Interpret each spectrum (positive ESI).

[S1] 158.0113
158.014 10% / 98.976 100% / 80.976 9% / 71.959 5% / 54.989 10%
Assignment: Likely inorganic or metal-containing ion. Observed at 4.1 min.

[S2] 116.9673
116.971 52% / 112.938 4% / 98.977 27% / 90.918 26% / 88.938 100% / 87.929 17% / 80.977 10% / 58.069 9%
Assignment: Likely inorganic or metal-containing ion. Observed at 4.1 min.

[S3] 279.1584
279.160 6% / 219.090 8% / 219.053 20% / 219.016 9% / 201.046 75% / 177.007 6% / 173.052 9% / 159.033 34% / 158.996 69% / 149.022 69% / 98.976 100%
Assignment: Reads as calcium adduct ion (CaC10H27N2O4+). Observed at 4.1 min.

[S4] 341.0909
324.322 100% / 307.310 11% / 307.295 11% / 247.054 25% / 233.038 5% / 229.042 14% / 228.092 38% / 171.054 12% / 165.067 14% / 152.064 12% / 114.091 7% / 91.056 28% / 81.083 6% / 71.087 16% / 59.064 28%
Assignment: Ion formula probably C19H18O4P+. Observed at 4.1 min.

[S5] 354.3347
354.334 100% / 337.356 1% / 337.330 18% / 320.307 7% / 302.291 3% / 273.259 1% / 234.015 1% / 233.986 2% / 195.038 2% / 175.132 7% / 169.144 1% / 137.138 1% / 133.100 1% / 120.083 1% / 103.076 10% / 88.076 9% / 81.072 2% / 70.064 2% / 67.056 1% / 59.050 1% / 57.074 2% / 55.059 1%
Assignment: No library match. No confident formula. Fragments with one fitting formula: 103.076 C5H11O2+, 88.076 C4H10NO+, 70.064 C4H8N+. Observed at 4.1 min.

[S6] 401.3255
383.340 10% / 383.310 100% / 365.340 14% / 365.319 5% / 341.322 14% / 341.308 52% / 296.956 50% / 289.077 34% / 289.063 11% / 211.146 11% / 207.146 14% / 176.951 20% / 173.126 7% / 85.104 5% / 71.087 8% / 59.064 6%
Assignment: Ion formula probably C23H45O5+. A better scan would help confirm this. Observed at 4.2 min.

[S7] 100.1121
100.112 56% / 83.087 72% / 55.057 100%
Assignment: Composition C6H14N+; not identified further. Observed at 4.2 min.

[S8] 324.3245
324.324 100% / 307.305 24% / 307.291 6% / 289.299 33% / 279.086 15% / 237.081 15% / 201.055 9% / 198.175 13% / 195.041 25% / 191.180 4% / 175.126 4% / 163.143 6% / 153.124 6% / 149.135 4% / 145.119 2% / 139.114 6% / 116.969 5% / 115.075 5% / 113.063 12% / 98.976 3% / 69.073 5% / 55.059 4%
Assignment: Ion formula probably C21H42NO+. A better scan would help confirm this. Some main peaks are unassigned, so the spectrum may be mixed. Observed at 4.2 min.

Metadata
Organism: Mus musculus
Study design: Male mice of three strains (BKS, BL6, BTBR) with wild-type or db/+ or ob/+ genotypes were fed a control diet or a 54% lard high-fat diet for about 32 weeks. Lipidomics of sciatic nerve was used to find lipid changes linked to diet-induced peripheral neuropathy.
Sample metadata: treatment: high-fat diet (54% kcal lard); method: QTOF positive mode; strain: BTBR; time: 36 weeks of age; genotype: ob/+ heterozygote; material: sciatic nerve
Project: Metabolomics Workbench ST000780 - GNPS - High fat diet and sciatic nerves functions
Tags: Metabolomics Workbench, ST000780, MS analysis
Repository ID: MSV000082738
